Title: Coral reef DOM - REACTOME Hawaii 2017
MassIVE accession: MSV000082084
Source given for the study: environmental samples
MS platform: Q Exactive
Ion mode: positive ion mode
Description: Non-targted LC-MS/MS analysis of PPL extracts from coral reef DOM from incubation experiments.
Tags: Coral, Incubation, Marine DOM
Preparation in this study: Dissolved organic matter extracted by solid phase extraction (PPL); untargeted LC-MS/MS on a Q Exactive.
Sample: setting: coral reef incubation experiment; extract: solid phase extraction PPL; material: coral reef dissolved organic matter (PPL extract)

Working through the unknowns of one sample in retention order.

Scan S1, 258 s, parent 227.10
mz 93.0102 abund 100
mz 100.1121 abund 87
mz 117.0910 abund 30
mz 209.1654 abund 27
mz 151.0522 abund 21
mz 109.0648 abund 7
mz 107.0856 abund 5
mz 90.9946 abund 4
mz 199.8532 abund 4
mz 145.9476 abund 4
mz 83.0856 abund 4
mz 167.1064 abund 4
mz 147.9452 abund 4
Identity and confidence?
By mass alone: 117.0910 C6H13O2+, 100.1121 C6H14N+.

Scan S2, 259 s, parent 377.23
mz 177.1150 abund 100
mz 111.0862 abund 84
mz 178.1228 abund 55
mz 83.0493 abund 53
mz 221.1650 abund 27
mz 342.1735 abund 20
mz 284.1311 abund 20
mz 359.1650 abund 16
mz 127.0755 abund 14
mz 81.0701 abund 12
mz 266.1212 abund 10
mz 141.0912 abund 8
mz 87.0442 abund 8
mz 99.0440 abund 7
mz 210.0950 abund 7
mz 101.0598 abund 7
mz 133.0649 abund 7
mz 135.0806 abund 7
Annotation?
By mass alone: 141.0912 C8H13O2+, 135.0806 C9H11O+, 127.0755 C7H11O2+, 101.0598 C5H9O2+, 99.0440 C5H7O2+, 87.0442 C4H7O2+, 83.0493 C5H7O+, 81.0701 C6H9+.

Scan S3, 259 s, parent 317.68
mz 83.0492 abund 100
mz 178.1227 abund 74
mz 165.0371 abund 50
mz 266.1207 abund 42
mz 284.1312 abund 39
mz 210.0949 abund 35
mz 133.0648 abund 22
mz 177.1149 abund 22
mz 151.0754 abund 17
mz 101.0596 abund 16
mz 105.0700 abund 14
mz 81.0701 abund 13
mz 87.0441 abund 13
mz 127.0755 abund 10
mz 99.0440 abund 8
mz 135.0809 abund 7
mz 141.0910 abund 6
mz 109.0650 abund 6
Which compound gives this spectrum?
By mass alone: 109.0650 C7H9O+, 105.0700 C8H9+, 101.0596 C5H9O2+, 99.0440 C5H7O2+, 87.0441 C4H7O2+, 83.0492 C5H7O+, 81.0701 C6H9+.
